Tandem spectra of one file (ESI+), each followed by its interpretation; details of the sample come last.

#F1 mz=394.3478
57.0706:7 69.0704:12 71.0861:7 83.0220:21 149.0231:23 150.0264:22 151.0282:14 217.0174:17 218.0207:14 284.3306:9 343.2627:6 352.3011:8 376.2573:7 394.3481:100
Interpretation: Losses from the precursor: C3H6 to 352.3011. Low-mass fragments fit 149.0231 C8H5O3+, 71.0861 C5H11+, 69.0704 C5H9+. Possible markers: 149.0231 (phthalate). Retention 6.9 min.

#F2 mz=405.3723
55.0550:4[C4H7+] 67.0549:44[C5H7+] 69.0706:16[C5H9+] 81.0704:55[C6H9+] 83.0860:11[C6H11+] 95.0858:54[C7H11+] 97.1014:7[C7H13+] 107.0857:8[C8H11+] 109.1013:26[C8H13+] 123.1170:12[C9H15+] 137.1324:6[C10H17+] 151.1481:6[C11H19+] 365.3130:39 405.3724:100[precursor]
Interpretation: Best ion formula, uncertain: C27H49O2+. Retention 7.0 min.

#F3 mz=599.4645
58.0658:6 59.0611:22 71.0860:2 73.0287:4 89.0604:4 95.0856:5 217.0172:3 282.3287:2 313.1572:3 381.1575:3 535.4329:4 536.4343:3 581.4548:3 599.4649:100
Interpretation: The ion is C36H64NaO5+. This ion alone may not settle the call. Retention 6.9 min.

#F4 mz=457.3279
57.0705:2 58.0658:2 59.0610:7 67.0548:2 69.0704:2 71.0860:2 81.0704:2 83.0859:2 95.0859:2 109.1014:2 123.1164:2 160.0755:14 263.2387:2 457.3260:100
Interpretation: Low-mass fragments fit 160.0755 C10H10NO+, 109.1014 C8H13+, 95.0859 C7H11+, 83.0859 C6H11+, 81.0704 C6H9+, 71.0860 C5H11+, 69.0704 C5H9+, 67.0548 C5H7+, 59.0610 C2H7N2+, 57.0705 C4H9+. Retention 6.9 min.

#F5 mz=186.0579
74.0969:1 83.0858:1 84.9602:9 88.0220:3[C3H6NS+ (loss of C5H6O2)] 93.0577:5[C6H7N+•] 102.9704:1 106.0653:15[C7H8N+ (loss of CH4O2S)] 126.0915:1 130.1588:2 168.0471:5[C8H10NOS+ (loss of H2O)] 186.0579:100[precursor]
Interpretation: Best ion formula, uncertain: C8H12NO2S+. Retention 7.1 min.

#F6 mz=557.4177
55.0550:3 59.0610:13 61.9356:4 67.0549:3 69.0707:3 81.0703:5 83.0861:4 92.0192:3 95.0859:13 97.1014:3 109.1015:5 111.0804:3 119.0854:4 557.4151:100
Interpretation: Low-mass fragments fit 119.0854 C9H11+, 111.0804 C7H11O+, 109.1015 C8H13+, 97.1014 C7H13+, 95.0859 C7H11+, 83.0861 C6H11+, 81.0703 C6H9+. Retention 6.8 min.

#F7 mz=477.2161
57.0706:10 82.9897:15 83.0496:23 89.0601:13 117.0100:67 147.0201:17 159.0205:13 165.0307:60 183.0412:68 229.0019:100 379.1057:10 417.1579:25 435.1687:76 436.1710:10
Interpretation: Low-mass fragments fit 89.0601 C4H9O2+, 83.0496 C5H7O+. Retention 7.0 min.

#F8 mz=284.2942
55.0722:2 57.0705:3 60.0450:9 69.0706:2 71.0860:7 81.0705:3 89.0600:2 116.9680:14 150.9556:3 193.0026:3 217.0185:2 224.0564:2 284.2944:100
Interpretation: Likely formula C18H37NO ([M+H]+, ion C18H38NO+). Retention 7.1 min.

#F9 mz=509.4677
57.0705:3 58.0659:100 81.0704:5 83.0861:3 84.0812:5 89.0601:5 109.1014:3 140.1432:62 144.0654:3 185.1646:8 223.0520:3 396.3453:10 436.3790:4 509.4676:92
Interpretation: Low-mass fragments fit 140.1432 C9H18N+, 89.0601 C4H9O2+, 84.0812 C5H10N+. Retention 7.0 min.

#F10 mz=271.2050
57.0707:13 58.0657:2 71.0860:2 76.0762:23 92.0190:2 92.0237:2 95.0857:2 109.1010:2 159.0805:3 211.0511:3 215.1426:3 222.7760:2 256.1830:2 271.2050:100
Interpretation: Losses from the precursor: C4H8 to 215.1426. Low-mass fragments fit 109.1010 C8H13+, 95.0857 C7H11+, 71.0860 C5H11+, 58.0657 C3H8N+. Retention 7.0 min.

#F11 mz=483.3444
57.0705:6[C4H9+] 67.0549:2[C5H7+] 69.0706:2[C5H9+] 71.0861:7[C5H11+] 81.0703:2[C6H9+] 85.1015:7[C6H13+] 89.0601:5 92.0204:3 101.0599:2[C5H9O2+] 114.9137:2 129.0544:2[C6H9O3+] 246.1579:3 260.1743:10 483.3435:100[precursor]
Interpretation: Best ion formula, uncertain: C29H48NaO4+. This ion alone may not settle the call. Retention 7.0 min.

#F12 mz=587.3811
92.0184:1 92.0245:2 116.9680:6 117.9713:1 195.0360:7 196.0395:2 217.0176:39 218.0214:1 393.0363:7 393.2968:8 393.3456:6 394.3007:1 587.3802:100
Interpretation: The ion is C35H52N2NaO4+. This ion alone may not settle the call. Retention 7.1 min.

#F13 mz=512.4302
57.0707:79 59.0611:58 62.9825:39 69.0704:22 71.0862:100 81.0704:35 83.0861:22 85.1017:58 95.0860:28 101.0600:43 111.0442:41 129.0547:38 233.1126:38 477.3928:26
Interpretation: Low-mass fragments fit 129.0547 C6H9O3+, 111.0442 C6H7O2+, 101.0600 C5H9O2+, 95.0860 C7H11+, 85.1017 C6H13+, 83.0861 C6H11+, 81.0704 C6H9+, 71.0862 C5H11+, 69.0704 C5H9+. Retention 6.8 min.

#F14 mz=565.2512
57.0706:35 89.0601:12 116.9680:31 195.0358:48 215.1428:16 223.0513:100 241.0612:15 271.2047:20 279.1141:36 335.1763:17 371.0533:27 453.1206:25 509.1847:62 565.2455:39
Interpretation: Low-mass fragments fit 89.0601 C4H9O2+. Retention 7.0 min.

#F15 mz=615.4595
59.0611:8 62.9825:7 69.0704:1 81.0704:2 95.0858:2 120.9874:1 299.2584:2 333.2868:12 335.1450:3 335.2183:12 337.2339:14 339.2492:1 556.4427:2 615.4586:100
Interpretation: Best ion formula, uncertain: C36H64NaO6+. A better scan would help confirm this. Retention 7.0 min.

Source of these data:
Sample origin: Homo sapiens
Acquired on: Q-Exactive MS
Study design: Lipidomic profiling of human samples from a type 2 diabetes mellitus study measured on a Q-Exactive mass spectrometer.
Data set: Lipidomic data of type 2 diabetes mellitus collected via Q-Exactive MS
